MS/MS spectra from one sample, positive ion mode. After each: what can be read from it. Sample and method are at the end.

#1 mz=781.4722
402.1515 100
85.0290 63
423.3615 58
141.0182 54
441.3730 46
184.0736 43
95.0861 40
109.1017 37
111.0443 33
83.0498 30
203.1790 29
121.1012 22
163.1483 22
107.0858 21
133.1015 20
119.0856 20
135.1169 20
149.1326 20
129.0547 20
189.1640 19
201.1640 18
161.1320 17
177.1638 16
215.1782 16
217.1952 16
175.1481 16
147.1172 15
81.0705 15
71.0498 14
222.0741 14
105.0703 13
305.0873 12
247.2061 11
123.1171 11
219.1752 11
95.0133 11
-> By mass alone: 163.1483 C12H19+, 149.1326 C11H17+, 147.1172 C11H15+, 135.1169 C10H15+, 133.1015 C10H13+, 129.0547 C6H9O3+, 123.1171 C9H15+, 121.1012 C9H13+, 119.0856 C9H11+, 111.0443 C6H7O2+, 109.1017 C8H13+, 107.0858 C8H11+, 105.0703 C8H9+, 95.0861 C7H11+, 95.0133 C5H3O2+, 85.0290 C4H5O2+, 83.0498 C5H7O+, 81.0705 C6H9+, 71.0498 C4H7O+. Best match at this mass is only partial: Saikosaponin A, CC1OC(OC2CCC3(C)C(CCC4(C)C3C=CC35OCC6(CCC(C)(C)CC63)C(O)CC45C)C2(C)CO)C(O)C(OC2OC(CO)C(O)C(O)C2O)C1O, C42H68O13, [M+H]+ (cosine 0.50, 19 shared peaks). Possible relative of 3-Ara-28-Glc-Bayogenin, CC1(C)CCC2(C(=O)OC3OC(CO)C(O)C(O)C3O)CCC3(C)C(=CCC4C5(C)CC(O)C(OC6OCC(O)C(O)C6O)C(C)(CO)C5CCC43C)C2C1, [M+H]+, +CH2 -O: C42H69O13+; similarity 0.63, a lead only. Elutes at 12.3 min.

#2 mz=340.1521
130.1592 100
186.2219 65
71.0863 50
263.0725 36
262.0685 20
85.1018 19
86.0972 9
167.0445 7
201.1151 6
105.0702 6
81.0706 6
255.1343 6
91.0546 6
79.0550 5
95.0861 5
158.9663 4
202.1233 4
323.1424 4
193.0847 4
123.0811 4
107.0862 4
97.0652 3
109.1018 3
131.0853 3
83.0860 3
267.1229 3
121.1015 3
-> Ion formula C18H23NNaO4+; adduct and structure open. This ion alone may not settle the call. Elutes at 11.5 min.

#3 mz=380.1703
123.0807 100 C8H11O+
95.0861 68 C7H11+
364.1747 55
232.0968 49 C13H14NO3+
93.0704 43 C7H9+
138.0187 42 C6H4NO3+
154.0500 30 C7H8NO3+
81.0342 28 C5H5O+
191.0704 24 C11H11O3+
248.1285 23 C14H18NO3+
138.0914 23 C8H12NO+
156.0292 22 C6H6NO4+
242.1026 22 C11H16NO5+
126.0551 22 C6H8NO2+
88.0400 20 C3H6NO2+
346.1641 19
112.0396 18 C5H6NO2+
97.0654 18 C6H9O+
81.0705 18 C6H9+
282.0968 17 C13H16NO6+
318.1706 17 C18H24NO4+
200.0918 15 C9H14NO4+
142.0500 15 C6H8NO3+
170.0450 15 C7H8NO4+
70.0659 14 C4H8N+
116.0710 14 C5H10NO2+
202.1073 14 C9H16NO4+
138.0551 13 C7H8NO2+
240.1234 13 C12H18NO4+
204.1011 13
79.0550 13 C6H7+
95.0496 13 C6H7O+
91.0548 12 C7H7+
224.0916 12 C11H14NO4+
212.0923 12 C10H14NO4+
176.0710 12 C10H10NO2+
-> C19H26NO7+; most likely C19H25NO7 as [M+H]+. No structure assigned. Elutes at 11.4 min.

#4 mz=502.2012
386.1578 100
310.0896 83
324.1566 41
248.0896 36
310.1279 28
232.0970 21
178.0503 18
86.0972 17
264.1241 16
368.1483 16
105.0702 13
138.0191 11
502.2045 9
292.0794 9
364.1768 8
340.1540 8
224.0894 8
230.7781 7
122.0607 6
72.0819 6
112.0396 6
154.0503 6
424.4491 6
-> By mass alone: 154.0503 C7H8NO3+, 122.0607 C7H8NO+, 112.0396 C5H6NO2+, 105.0702 C8H9+, 86.0972 C5H12N+. Elutes at 12.3 min.

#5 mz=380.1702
232.0969 100 C13H14NO3+
93.0704 89 C7H9+
364.1718 76
138.0186 68 C6H4NO3+
138.0915 56 C8H12NO+
154.0500 51 C7H8NO3+
242.1024 36 C11H16NO5+
123.0807 35 C8H11O+
88.0399 34 C3H6NO2+
218.1176 33 C13H16NO2+
95.0860 33 C7H11+
156.0291 32 C6H6NO4+
346.1648 32
220.1230 31
318.1701 29 C18H24NO4+
202.1085 28 C9H16NO4+
135.0806 27 C9H11O+
94.0738 26
219.1207 26
252.0870 23 C12H14NO5+
270.0974 22 C12H16NO6+
240.1231 22 C12H18NO4+
97.0653 21 C6H9O+
176.0706 21 C10H10NO2+
112.0397 20 C5H6NO2+
79.0548 20 C6H7+
91.0547 20 C7H7+
121.0651 19 C8H9O+
81.0705 18 C6H9+
110.0968 17 C7H12N+
191.0707 16 C11H11O3+
250.1071 15 C13H16NO4+
107.0497 15 C7H7O+
198.1126 14 C10H16NO3+
105.0703 13 C8H9+
204.1023 13 C12H14NO2+
-> C19H26NO7+; most likely C19H25NO7 as [M+H]+. No structure assigned. Elutes at 12.2 min.

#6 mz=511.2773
70.0659 100 C4H8N+
283.1288 39 C13H19N2O5+
116.0710 29 C5H10NO2+
369.0854 9
384.1081 7
467.1896 6
86.0970 5 C5H12N+
114.0665 4 C4H8N3O+
239.1392 3
-> C24H39N4O8+; most likely C24H38N4O8 as [M+H]+. No structure assigned. This scan alone may not settle the call. Elutes at 11.4 min.

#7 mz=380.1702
232.0969 100 C13H14NO3+
123.0806 89 C8H11O+
93.0704 87 C7H9+
364.1729 84
95.0860 83 C7H11+
138.0186 70 C6H4NO3+
154.0498 51 C7H8NO3+
138.0914 51 C8H12NO+
156.0292 38 C6H6NO4+
191.0703 35 C11H11O3+
341.1546 34
242.1021 32 C11H16NO5+
318.1693 31
81.0341 31 C5H5O+
240.1230 30 C12H18NO4+
346.1650 30
112.0397 29 C5H6NO2+
81.0706 28 C6H9+
270.0971 27 C12H16NO6+
88.0399 27 C3H6NO2+
248.1280 26 C14H18NO3+
97.0654 26 C6H9O+
176.0704 26 C10H10NO2+
218.1176 25 C13H16NO2+
200.0916 25 C9H14NO4+
91.0548 25 C7H7+
126.0551 25 C6H8NO2+
135.0805 25 C9H11O+
219.1213 24
238.1448 24 C13H20NO3+
142.0499 24 C6H8NO3+
94.0737 22
202.1083 22 C9H16NO4+
163.0757 21 C10H11O2+
220.1244 21 C17H16+•
170.0450 20 C7H8NO4+
-> C19H26NO7+; most likely C19H25NO7 as [M+H]+. No structure assigned. Elutes at 11.9 min.

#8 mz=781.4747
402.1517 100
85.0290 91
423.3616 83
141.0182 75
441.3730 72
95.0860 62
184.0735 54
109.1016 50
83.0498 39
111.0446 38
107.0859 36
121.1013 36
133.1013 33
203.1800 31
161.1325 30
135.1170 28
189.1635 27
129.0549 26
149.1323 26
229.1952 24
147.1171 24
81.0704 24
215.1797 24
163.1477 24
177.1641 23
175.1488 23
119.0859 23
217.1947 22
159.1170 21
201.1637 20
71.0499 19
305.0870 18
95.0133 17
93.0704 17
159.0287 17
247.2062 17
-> By mass alone: 161.1325 C12H17+, 159.1170 C12H15+, 149.1323 C11H17+, 147.1171 C11H15+, 135.1170 C10H15+, 133.1013 C10H13+, 129.0549 C6H9O3+, 121.1013 C9H13+, 119.0859 C9H11+, 111.0446 C6H7O2+, 109.1016 C8H13+, 107.0859 C8H11+, 95.0860 C7H11+, 95.0133 C5H3O2+, 93.0704 C7H9+, 85.0290 C4H5O2+, 83.0498 C5H7O+, 81.0704 C6H9+. Elutes at 12.3 min.

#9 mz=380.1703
232.0971 100 C13H14NO3+
93.0705 86 C7H9+
364.1729 75
138.0187 72 C6H4NO3+
154.0500 58 C7H8NO3+
123.0809 57 C8H11O+
138.0915 53 C8H12NO+
95.0861 41 C7H11+
156.0294 38 C6H6NO4+
346.1647 36
242.1026 35 C11H16NO5+
88.0399 35 C3H6NO2+
220.1232 32
94.0737 31
218.1179 30 C13H16NO2+
135.0807 28 C9H11O+
240.1233 28 C12H18NO4+
202.1083 27 C9H16NO4+
176.0708 26 C10H10NO2+
318.1698 26 C18H24NO4+
341.1556 24
79.0549 24 C6H7+
112.0397 24 C5H6NO2+
97.0653 24 C6H9O+
252.0866 22 C12H14NO5+
91.0548 20 C7H7+
121.0651 18 C8H9O+
126.0552 18 C6H8NO2+
81.0706 18 C6H9+
270.0976 17 C12H16NO6+
219.1214 17
81.0343 17 C5H5O+
136.0842 15
95.0497 15 C6H7O+
204.0991 14
198.1129 14 C10H16NO3+
-> C19H26NO7+; most likely C19H25NO7 as [M+H]+. No structure assigned. Elutes at 12.1 min.

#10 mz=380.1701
232.0970 100 C13H14NO3+
123.0806 94 C8H11O+
364.1728 88
93.0704 85 C7H9+
154.0499 66 C7H8NO3+
95.0860 65 C7H11+
138.0187 64 C6H4NO3+
138.0914 56 C8H12NO+
156.0291 41 C6H6NO4+
242.1023 39 C11H16NO5+
240.1232 36 C12H18NO4+
346.1649 34
88.0399 33 C3H6NO2+
94.0737 33
318.1700 33 C18H24NO4+
81.0341 30 C5H5O+
97.0654 30 C6H9O+
218.1177 29 C13H16NO2+
176.0707 28 C10H10NO2+
220.1221 26
112.0397 25 C5H6NO2+
270.0978 25 C12H16NO6+
202.1085 25 C9H16NO4+
135.0806 24 C9H11O+
91.0548 23 C7H7+
341.1554 23
79.0549 23 C6H7+
219.1210 22
191.0708 21 C11H11O3+
126.0554 21 C6H8NO2+
170.0448 21 C7H8NO4+
252.0864 20 C12H14NO5+
248.1281 19 C14H18NO3+
250.1073 17 C13H16NO4+
107.0495 17 C7H7O+
81.0706 17 C6H9+
-> C19H26NO7+; most likely C19H25NO7 as [M+H]+. No structure assigned. Elutes at 12.0 min.

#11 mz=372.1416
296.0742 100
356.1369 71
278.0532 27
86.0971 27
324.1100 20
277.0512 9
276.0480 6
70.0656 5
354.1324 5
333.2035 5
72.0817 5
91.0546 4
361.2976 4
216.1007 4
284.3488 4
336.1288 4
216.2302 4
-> By mass alone: 86.0971 C5H12N+, 70.0656 C4H8N+. Elutes at 12.0 min.

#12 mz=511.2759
70.0659 100 C4H8N+
283.1289 40 C13H19N2O5+
116.0710 30 C5H10NO2+
369.0847 11
384.1077 7
467.1883 5
114.0665 5 C4H8N3O+
86.0969 4
223.0696 3
-> C24H39N4O8+; most likely C24H38N4O8 as [M+H]+. No structure assigned. This scan alone may not settle the call. Elutes at 11.4 min.

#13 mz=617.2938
617.2983 100 C32H42N4NaO7+ (precursor)
573.2642 37
470.2259 32 C23H33N3NaO6+
323.1586 30 C14H24N2NaO5+
473.2085 19
224.0897 13 C9H15NNaO4+
277.1521 10
356.1301 10 C23H18NO3+
86.0970 9 C5H12N+
72.0814 8 C4H10N+
296.1104 8 C12H19NNaO6+
178.0848 7 C8H13NNaO2+
425.1942 6
188.0682 5 C9H11NNaO2+
100.0762 5 C5H10NO+
182.0811 5 C9H12NO3+
120.0811 5 C8H10N+
95.0495 4 C6H7O+
287.1369 4 C14H20N2NaO3+
123.0421 4 C5H8NaO2+
416.8138 4
350.3595 4
70.0659 4 C4H8N+
81.9918 3 C3NO2+
85.0291 3 C4H5O2+
-> C32H42N4NaO7+; most likely C32H42N4O7 as [M+Na]+. No structure assigned. Likely class: Carboxylic acids and derivatives. This scan alone may not settle the call. Elutes at 11.3 min.

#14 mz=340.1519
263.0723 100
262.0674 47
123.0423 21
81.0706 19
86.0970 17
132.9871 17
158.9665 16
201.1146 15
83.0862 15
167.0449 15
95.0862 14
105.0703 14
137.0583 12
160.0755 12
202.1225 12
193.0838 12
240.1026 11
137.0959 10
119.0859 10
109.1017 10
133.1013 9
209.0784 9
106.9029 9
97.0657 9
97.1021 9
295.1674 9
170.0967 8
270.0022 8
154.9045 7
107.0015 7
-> Best ion formula, uncertain: C18H23NNaO4+. This ion alone may not settle the call. Some main peaks are unassigned, so the spectrum may be mixed. Elutes at 12.4 min.

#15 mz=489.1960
70.0659 100 C4H8N+
116.0710 49 C5H10NO2+
227.0665 24 C9H11N2O5+
359.2184 11
362.1265 11 C21H18N2O4+•
346.1399 9 C17H20N3O5+
388.1379 9
347.1027 9 C20H15N2O4+
199.0715 8 C8H11N2O4+
86.0971 8 C5H12N+
363.1340 6 C21H19N2O4+
183.0769 6 C8H11N2O3+
175.0345 5 C5H7N2O5+
120.0813 5 C8H10N+
305.0909 4
72.0815 4
391.2486 4
420.1813 3
105.0703 3
315.1688 3
-> C23H29N4O8+; most likely C23H28N4O8 as [M+H]+. No structure assigned. Elutes at 11.3 min.
Ranked candidates for C23H28N4O8 [M+H]+: O=C(O)CC(NC(=O)C1CCC(=O)N1)C(=O)NC(Cc1ccccc1)C(=O)N1CCCC1C(=O)O (in silico): 13% | something else: 87%

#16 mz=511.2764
70.0658 100 C4H8N+
283.1288 37 C13H19N2O5+
116.0709 32 C5H10NO2+
369.0846 13
384.1081 10
467.1899 5
86.0970 5 C5H12N+
114.0667 4 C4H8N3O+
132.1022 3
-> C24H39N4O8+; most likely C24H38N4O8 as [M+H]+. No structure assigned. This scan alone may not settle the call. Elutes at 11.9 min.

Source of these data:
Instrument: Q Exactive
Medium: SY
Extract: PBS
Run type: medium control
Project: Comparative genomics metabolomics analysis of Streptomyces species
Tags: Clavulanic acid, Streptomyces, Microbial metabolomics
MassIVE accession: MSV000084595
